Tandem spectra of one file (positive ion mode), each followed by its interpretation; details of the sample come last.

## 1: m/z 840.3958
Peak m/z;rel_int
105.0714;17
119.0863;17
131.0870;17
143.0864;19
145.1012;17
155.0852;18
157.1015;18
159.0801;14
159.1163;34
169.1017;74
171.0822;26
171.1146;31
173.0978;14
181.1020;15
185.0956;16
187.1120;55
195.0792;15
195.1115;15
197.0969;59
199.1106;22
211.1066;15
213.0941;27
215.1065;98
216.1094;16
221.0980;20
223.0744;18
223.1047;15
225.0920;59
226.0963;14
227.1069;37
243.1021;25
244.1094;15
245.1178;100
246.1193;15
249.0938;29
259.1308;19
Best ion formula, uncertain: C48H58NO12+. Estimated probability 0.54. It comes off at 5.3 min.
Possible structures for C48H54O12 [M+NH4]+ (probability): COC(=O)C(C)=C1C(=O)C(O)C2(C)C3=C(CCC(C(=O)OC)(C4=CC5=C(CC(C(=O)OC)C6=C(C)C7=C(C)C8CC8C7(C)C(O)C6=O)C6CC6C5(C)C(O)C4=O)C13)C1CC12 15% | COC(=O)C(C)=C1C(=O)C(O)C2(C)C3=C(CCC(C(=O)OC)(C4=CC5=C(CC(C)(C(=O)OC)C6=CC7=C(C)C8CC8C7(C)C(O)C6=O)C6CC6C5(C)C(O)C4=O)C13)C1CC12 11% | other 74%
Peak formulas, by exact mass: 259.1308 C16H19O3+ | 245.1178 C15H17O3+ | 244.1094 C15H16O3+• | 243.1021 C15H15O3+ | 227.1069 C15H15O2+ | 225.0920 C15H13O2+ | 223.0744 C15H11O2+ | 215.1065 C14H15O2+ | 199.1106 C14H15O+ | 197.0969 C14H13O+ | 195.0792 C14H11O+ | 187.1120 C13H15O+ | 185.0956 C13H13O+ | 181.1020 C14H13+ | 169.1017 C13H13+ | 159.1163 C12H15+ | 159.0801 C11H11O+ | 157.1015 C12H13+ | 155.0852 C12H11+ | 145.1012 C11H13+ | 143.0864 C11H11+ | 119.0863 C9H11+

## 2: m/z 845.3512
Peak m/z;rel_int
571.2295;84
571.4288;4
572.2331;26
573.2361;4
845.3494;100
[M+Na]+ of C48H54O12; a weak lead is COC(=O)C(C)=C1C(=O)C(O)C2(C)C3=C(CCC(C(=O)OC)(C4=CC5=C(CC(C(=O)OC)C6=C(C)C7=C(C)C8CC8C7(C)C(O)C6=O)C6CC6C5(C)C(O)C4=O)C13)C1CC12 or something close to it. Estimated probability 0.51. It comes off at 5.3 min.
Possible structures for C48H54O12 [M+Na]+ (probability): COC(=O)C(C)=C1C(=O)C(O)C2(C)C3=C(CCC(C(=O)OC)(C4=CC5=C(CC(C)(C(=O)OC)C6=CC7=C(C)C8CC8C7(C)C(O)C6=O)C6CC6C5(C)C(O)C4=O)C13)C1CC12 30% | COC(=O)C(C)=C1C(=O)C(O)C2(C)C3=C(CCC(C(=O)OC)(C4=CC5=C(CC(C(=O)OC)C6=C(C)C7=C(C)C8CC8C7(C)C(O)C6=O)C6CC6C5(C)C(O)C4=O)C13)C1CC12 29% | other 41%

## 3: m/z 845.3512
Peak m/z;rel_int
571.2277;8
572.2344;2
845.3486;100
[M+Na]+ of C48H54O12; a weak lead is COC(=O)C(C)=C1C(=O)C(O)C2(C)C3=C(CCC(C(=O)OC)(C4=CC5=C(CC(C(=O)OC)C6=C(C)C7=C(C)C8CC8C7(C)C(O)C6=O)C6CC6C5(C)C(O)C4=O)C13)C1CC12 or something close to it. Estimated probability 0.51. It comes off at 5.3 min.
Possible structures for C48H54O12 [M+Na]+ (probability): COC(=O)C(C)=C1C(=O)C(O)C2(C)C3=C(CCC(C(=O)OC)(C4=CC5=C(CC(C)(C(=O)OC)C6=CC7=C(C)C8CC8C7(C)C(O)C6=O)C6CC6C5(C)C(O)C4=O)C13)C1CC12 30% | COC(=O)C(C)=C1C(=O)C(O)C2(C)C3=C(CCC(C(=O)OC)(C4=CC5=C(CC(C(=O)OC)C6=C(C)C7=C(C)C8CC8C7(C)C(O)C6=O)C6CC6C5(C)C(O)C4=O)C13)C1CC12 29% | other 41%
Peak formulas, by exact mass: 845.3486 precursor | 571.2277 C32H36NaO8+

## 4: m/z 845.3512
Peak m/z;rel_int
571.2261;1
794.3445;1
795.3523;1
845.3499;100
Best ion formula, uncertain: C48H54NaO12+. A better scan would help confirm this. It comes off at 5.3 min.

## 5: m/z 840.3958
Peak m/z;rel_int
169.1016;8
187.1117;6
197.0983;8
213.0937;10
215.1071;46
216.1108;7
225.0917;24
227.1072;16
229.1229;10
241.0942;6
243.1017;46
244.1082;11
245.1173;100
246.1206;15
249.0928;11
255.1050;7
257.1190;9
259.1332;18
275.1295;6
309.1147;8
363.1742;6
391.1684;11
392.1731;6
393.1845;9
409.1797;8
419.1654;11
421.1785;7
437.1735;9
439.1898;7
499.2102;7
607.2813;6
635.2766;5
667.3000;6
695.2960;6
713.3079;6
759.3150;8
Likely formula C48H54O12 ([M+NH4]+, ion C48H58NO12+). This ion alone may not settle the call. Estimated probability 0.73. It comes off at 5.3 min.
Peak formulas, by exact mass: 759.3150 C46H47O10+ | 713.3079 C45H45O8+ | 695.2960 C45H43O7+ | 499.2102 C31H31O6+ | 439.1898 C29H27O4+ | 437.1735 C29H25O4+ | 421.1785 C29H25O3+ | 419.1654 C29H23O3+ | 409.1797 C28H25O3+ | 393.1845 C28H25O2+ | 392.1731 C20H26NO7+ | 391.1684 C28H23O2+ | 363.1742 C27H23O+ | 275.1295 C16H19O4+ | 259.1332 C16H19O3+ | 249.0928 C17H13O2+ | 245.1173 C15H17O3+ | 244.1082 C15H16O3+• | 243.1017 C15H15O3+ | 229.1229 C15H17O2+ | 227.1072 C15H15O2+ | 225.0917 C15H13O2+ | 215.1071 C14H15O2+ | 187.1117 C13H15O+ | 169.1016 C13H13+

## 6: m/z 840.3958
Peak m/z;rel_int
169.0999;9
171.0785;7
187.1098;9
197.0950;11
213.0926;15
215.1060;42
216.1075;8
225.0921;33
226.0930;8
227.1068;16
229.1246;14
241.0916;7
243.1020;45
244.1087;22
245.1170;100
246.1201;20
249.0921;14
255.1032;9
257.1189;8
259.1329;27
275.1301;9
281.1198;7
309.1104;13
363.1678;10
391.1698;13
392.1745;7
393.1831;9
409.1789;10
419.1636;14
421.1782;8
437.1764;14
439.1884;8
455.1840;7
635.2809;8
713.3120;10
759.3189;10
Likely formula C48H54O12 ([M+NH4]+, ion C48H58NO12+). This ion alone may not settle the call. Estimated probability 0.72. It comes off at 5.4 min.
Peak formulas, by exact mass: 759.3189 C46H47O10+ | 713.3120 C45H45O8+ | 635.2809 C36H43O10+ | 455.1840 C29H27O5+ | 439.1884 C29H27O4+ | 437.1764 C29H25O4+ | 421.1782 C29H25O3+ | 419.1636 C29H23O3+ | 409.1789 C28H25O3+ | 393.1831 C28H25O2+ | 392.1745 C13H30NO12+ | 391.1698 C28H23O2+ | 363.1678 C19H25NO6+• | 309.1104 C19H17O4+ | 259.1329 C16H19O3+ | 257.1189 C16H17O3+ | 255.1032 C16H15O3+ | 249.0921 C17H13O2+ | 245.1170 C15H17O3+ | 244.1087 C15H16O3+• | 243.1020 C15H15O3+ | 241.0916 C8H17O8+ | 227.1068 C15H15O2+ | 225.0921 C15H13O2+ | 215.1060 C14H15O2+ | 213.0926 C14H13O2+ | 197.0950 C14H13O+ | 169.0999 C13H13+

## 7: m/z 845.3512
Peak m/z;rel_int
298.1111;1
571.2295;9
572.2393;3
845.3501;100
[M+Na]+ of C48H54O12; a weak lead is COC(=O)C(C)=C1C(=O)C(O)C2(C)C3=C(CCC(C(=O)OC)(C4=CC5=C(CC(C(=O)OC)C6=C(C)C7=C(C)C8CC8C7(C)C(O)C6=O)C6CC6C5(C)C(O)C4=O)C13)C1CC12 or something close to it. Estimated probability 0.51. It comes off at 5.5 min.
Possible structures for C48H54O12 [M+Na]+ (probability): COC(=O)C(C)=C1C(=O)C(O)C2(C)C3=C(CCC(C(=O)OC)(C4=CC5=C(CC(C)(C(=O)OC)C6=CC7=C(C)C8CC8C7(C)C(O)C6=O)C6CC6C5(C)C(O)C4=O)C13)C1CC12 30% | COC(=O)C(C)=C1C(=O)C(O)C2(C)C3=C(CCC(C(=O)OC)(C4=CC5=C(CC(C(=O)OC)C6=C(C)C7=C(C)C8CC8C7(C)C(O)C6=O)C6CC6C5(C)C(O)C4=O)C13)C1CC12 29% | other 41%

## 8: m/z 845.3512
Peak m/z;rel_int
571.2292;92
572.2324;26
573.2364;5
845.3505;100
[M+Na]+ of C48H54O12; a weak lead is COC(=O)C(C)=C1C(=O)C(O)C2(C)C3=C(CCC(C(=O)OC)(C4=CC5=C(CC(C(=O)OC)C6=C(C)C7=C(C)C8CC8C7(C)C(O)C6=O)C6CC6C5(C)C(O)C4=O)C13)C1CC12 or something close to it. Estimated probability 0.51. It comes off at 5.5 min.
Possible structures for C48H54O12 [M+Na]+ (probability): COC(=O)C(C)=C1C(=O)C(O)C2(C)C3=C(CCC(C(=O)OC)(C4=CC5=C(CC(C)(C(=O)OC)C6=CC7=C(C)C8CC8C7(C)C(O)C6=O)C6CC6C5(C)C(O)C4=O)C13)C1CC12 30% | COC(=O)C(C)=C1C(=O)C(O)C2(C)C3=C(CCC(C(=O)OC)(C4=CC5=C(CC(C(=O)OC)C6=C(C)C7=C(C)C8CC8C7(C)C(O)C6=O)C6CC6C5(C)C(O)C4=O)C13)C1CC12 29% | other 41%

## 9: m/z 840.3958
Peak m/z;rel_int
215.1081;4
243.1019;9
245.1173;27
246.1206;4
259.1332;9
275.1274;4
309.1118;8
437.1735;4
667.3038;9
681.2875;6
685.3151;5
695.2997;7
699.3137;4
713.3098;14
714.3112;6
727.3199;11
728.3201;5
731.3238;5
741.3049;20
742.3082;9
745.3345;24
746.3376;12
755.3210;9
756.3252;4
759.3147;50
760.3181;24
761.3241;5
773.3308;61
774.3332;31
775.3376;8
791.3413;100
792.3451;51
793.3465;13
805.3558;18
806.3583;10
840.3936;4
Best ion formula, uncertain: C48H58NO12+. Estimated probability 0.51. It comes off at 5.3 min.
Possible structures for C48H54O12 [M+NH4]+ (probability): COC(=O)C(C)=C1C(=O)C(O)C2(C)C3=C(CCC(C(=O)OC)(C4=CC5=C(CC(C(=O)OC)C6=C(C)C7=C(C)C8CC8C7(C)C(O)C6=O)C6CC6C5(C)C(O)C4=O)C13)C1CC12 18% | other 82%
Peak formulas, by exact mass: 840.3936 precursor | 806.3583 C47H52NO11+ | 805.3558 C48H53O11+ | 792.3451 C47H52O11+• | 791.3413 C47H51O11+ | 773.3308 C47H49O10+ | 759.3147 C46H47O10+ | 755.3210 C47H47O9+ | 746.3376 C45H48NO9+ | 745.3345 C46H49O9+ | 741.3049 C46H45O9+ | 731.3238 C45H47O9+ | 728.3201 C45H46NO8+ | 713.3098 C45H45O8+ | 695.2997 C45H43O7+ | 681.2875 C37H45O12+ | 437.1735 C29H25O4+ | 309.1118 C19H17O4+ | 275.1274 C16H19O4+ | 259.1332 C16H19O3+ | 245.1173 C15H17O3+ | 243.1019 C15H15O3+

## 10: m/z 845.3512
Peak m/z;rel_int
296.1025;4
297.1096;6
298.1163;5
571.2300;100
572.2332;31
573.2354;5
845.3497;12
[M+Na]+ of C48H54O12; a weak lead is COC(=O)C(C)=C1C(=O)C(O)C2(C)C3=C(CCC(C(=O)OC)(C4=CC5=C(CC(C(=O)OC)C6=C(C)C7=C(C)C8CC8C7(C)C(O)C6=O)C6CC6C5(C)C(O)C4=O)C13)C1CC12 or something close to it. Estimated probability 0.51. It comes off at 5.3 min.
Possible structures for C48H54O12 [M+Na]+ (probability): COC(=O)C(C)=C1C(=O)C(O)C2(C)C3=C(CCC(C(=O)OC)(C4=CC5=C(CC(C)(C(=O)OC)C6=CC7=C(C)C8CC8C7(C)C(O)C6=O)C6CC6C5(C)C(O)C4=O)C13)C1CC12 30% | COC(=O)C(C)=C1C(=O)C(O)C2(C)C3=C(CCC(C(=O)OC)(C4=CC5=C(CC(C(=O)OC)C6=C(C)C7=C(C)C8CC8C7(C)C(O)C6=O)C6CC6C5(C)C(O)C4=O)C13)C1CC12 29% | other 41%
Peak formulas, by exact mass: 845.3497 precursor | 297.1096 C16H18NaO4+

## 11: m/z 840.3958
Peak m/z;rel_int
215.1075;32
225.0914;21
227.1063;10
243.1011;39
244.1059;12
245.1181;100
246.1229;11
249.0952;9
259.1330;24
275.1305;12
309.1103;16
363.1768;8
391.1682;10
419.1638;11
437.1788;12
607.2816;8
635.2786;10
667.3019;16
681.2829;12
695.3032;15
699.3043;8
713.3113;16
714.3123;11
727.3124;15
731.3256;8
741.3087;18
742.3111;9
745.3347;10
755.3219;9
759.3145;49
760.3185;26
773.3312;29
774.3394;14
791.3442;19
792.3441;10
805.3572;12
Likely formula C48H54O12 ([M+NH4]+, ion C48H58NO12+). This ion alone may not settle the call. Estimated probability 0.72. It comes off at 5.4 min.
Peak formulas, by exact mass: 805.3572 C48H53O11+ | 791.3442 C47H51O11+ | 774.3394 C47H50O10+• | 773.3312 C47H49O10+ | 760.3185 C46H48O10+• | 759.3145 C46H47O10+ | 755.3219 C47H47O9+ | 745.3347 C46H49O9+ | 741.3087 C46H45O9+ | 731.3256 C45H47O9+ | 727.3124 C42H47O11+ | 713.3113 C45H45O8+ | 681.2829 C36H43NO12+• | 667.3019 C36H45NO11+• | 437.1788 C22H29O9+ | 419.1638 C29H23O3+ | 391.1682 C28H23O2+ | 363.1768 C27H23O+ | 309.1103 C19H17O4+ | 275.1305 C19H17NO+• | 259.1330 C16H19O3+ | 249.0952 C10H17O7+ | 245.1181 C15H17O3+ | 243.1011 C15H15O3+ | 227.1063 C15H15O2+ | 225.0914 C15H13O2+ | 215.1075 C14H15O2+

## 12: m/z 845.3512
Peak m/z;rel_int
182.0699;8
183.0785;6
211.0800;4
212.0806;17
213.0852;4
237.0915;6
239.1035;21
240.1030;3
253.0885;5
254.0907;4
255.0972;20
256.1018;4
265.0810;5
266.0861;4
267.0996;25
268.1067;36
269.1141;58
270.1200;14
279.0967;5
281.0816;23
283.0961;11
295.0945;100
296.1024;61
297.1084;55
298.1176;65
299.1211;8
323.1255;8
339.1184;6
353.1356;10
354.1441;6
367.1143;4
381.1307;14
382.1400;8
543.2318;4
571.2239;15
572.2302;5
Likely formula C48H54O12 ([M+Na]+, ion C48H54NaO12+). A better scan would help confirm this. Estimated probability 0.73. It comes off at 5.4 min.
Possible structures for C48H54O12 [M+Na]+ (probability): COC(=O)C(C)=C1C(=O)C(O)C2(C)C3=C(CCC(C(=O)OC)(C4=CC5=C(CC(C)(C(=O)OC)C6=CC7=C(C)C8CC8C7(C)C(O)C6=O)C6CC6C5(C)C(O)C4=O)C13)C1CC12 29% | COC(=O)C(C)=C1C(=O)C(O)C2(C)C3=C(CCC(C(=O)OC)(C4=CC5=C(CC(C(=O)OC)C6=C(C)C7=C(C)C8CC8C7(C)C(O)C6=O)C6CC6C5(C)C(O)C4=O)C13)C1CC12 21% | other 50%
Peak formulas, by exact mass: 297.1084 C16H18NaO4+ | 281.0816 C17H13O4+ | 269.1141 C15H18NaO3+ | 268.1067 C15H17NaO3+• | 255.0972 C14H16NaO3+ | 239.1035 C14H16NaO2+ | 237.0915 C16H13O2+ | 212.0806 C12H13NaO2+• | 211.0800 C7H15O7+ | 183.0785 C11H12NaO+

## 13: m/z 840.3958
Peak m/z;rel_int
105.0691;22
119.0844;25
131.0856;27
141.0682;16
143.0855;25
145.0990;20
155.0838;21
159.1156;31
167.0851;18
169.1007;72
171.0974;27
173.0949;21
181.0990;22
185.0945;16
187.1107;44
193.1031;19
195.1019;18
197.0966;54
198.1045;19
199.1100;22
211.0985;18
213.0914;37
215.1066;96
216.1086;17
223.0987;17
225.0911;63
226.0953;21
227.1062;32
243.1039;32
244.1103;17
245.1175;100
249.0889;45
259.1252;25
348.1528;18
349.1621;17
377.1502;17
Best ion formula, uncertain: C48H58NO12+. Estimated probability 0.54. It comes off at 5.4 min.
Peak formulas, by exact mass: 349.1621 C19H25O6+ | 348.1528 C26H20O+• | 245.1175 C15H17O3+ | 244.1103 C18H14N+ | 243.1039 C18H13N+• | 227.1062 C15H15O2+ | 225.0911 C15H13O2+ | 223.0987 C15H13NO+• | 215.1066 C14H15O2+ | 213.0914 C14H13O2+ | 211.0985 C14H13NO+• | 198.1045 C14H14O+• | 197.0966 C14H13O+ | 195.1019 C11H15O3+ | 187.1107 C13H15O+ | 173.0949 C12H13O+ | 169.1007 C13H13+ | 167.0851 C13H11+ | 159.1156 C12H15+ | 143.0855 C11H11+ | 131.0856 C10H11+ | 119.0844 C9H11+ | 105.0691 C8H9+

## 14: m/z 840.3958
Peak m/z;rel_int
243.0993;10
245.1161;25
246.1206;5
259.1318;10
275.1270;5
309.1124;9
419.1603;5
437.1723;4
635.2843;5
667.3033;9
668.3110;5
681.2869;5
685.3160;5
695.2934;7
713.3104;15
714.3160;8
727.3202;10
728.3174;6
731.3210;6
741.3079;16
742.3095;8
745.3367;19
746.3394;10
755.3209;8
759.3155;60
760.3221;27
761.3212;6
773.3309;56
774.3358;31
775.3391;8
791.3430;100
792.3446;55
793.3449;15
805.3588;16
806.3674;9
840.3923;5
Best ion formula, uncertain: C48H58NO12+. Estimated probability 0.51. It comes off at 5.4 min.
Possible structures for C48H54O12 [M+NH4]+ (probability): COC(=O)C(C)=C1C(=O)C(O)C2(C)C3=C(CCC(C(=O)OC)(C4=CC5=C(CC(C(=O)OC)C6=C(C)C7=C(C)C8CC8C7(C)C(O)C6=O)C6CC6C5(C)C(O)C4=O)C13)C1CC12 18% | other 82%
Peak formulas, by exact mass: 840.3923 precursor | 805.3588 C48H53O11+ | 792.3446 C47H52O11+• | 791.3430 C47H51O11+ | 774.3358 C47H50O10+• | 773.3309 C47H49O10+ | 760.3221 C46H48O10+• | 759.3155 C46H47O10+ | 755.3209 C47H47O9+ | 746.3394 C46H50O9+• | 745.3367 C46H49O9+ | 741.3079 C46H45O9+ | 731.3210 C45H47O9+ | 728.3174 C45H46NO8+ | 713.3104 C45H45O8+ | 681.2869 C37H45O12+ | 668.3110 C36H46NO11+ | 635.2843 C36H43O10+ | 437.1723 C29H25O4+ | 309.1124 C19H17O4+ | 275.1270 C16H19O4+ | 259.1318 C16H19O3+ | 245.1161 C15H17O3+

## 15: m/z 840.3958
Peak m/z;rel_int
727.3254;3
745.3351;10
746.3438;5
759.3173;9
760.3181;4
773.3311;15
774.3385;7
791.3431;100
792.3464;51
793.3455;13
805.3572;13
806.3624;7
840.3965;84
Best ion formula, uncertain: C48H58NO12+. Estimated probability 0.51. It comes off at 5.4 min.
Possible structures for C48H54O12 [M+NH4]+ (probability): COC(=O)C(C)=C1C(=O)C(O)C2(C)C3=C(CCC(C(=O)OC)(C4=CC5=C(CC(C(=O)OC)C6=C(C)C7=C(C)C8CC8C7(C)C(O)C6=O)C6CC6C5(C)C(O)C4=O)C13)C1CC12 18% | other 82%
Peak formulas, by exact mass: 840.3965 precursor | 805.3572 C48H53O11+ | 793.3455 C46H51NO11+• | 792.3464 C47H52O11+• | 791.3431 C47H51O11+ | 773.3311 C47H49O10+ | 759.3173 C46H47O10+ | 745.3351 C46H49O9+

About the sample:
Organism: Sarcandra glabra
Instrument: 6520B Q-TOF LC/MS
Preparation in this study: Purified compound standards analysed by LC-MS/MS on an Agilent 6520B Q-TOF in positive ion mode.
Run type: standard
Material: lindenane sesquiterpenoid standard, formula C48H54O12
Title: Lindenane sesquiterpenoids from Sarcandra glabra
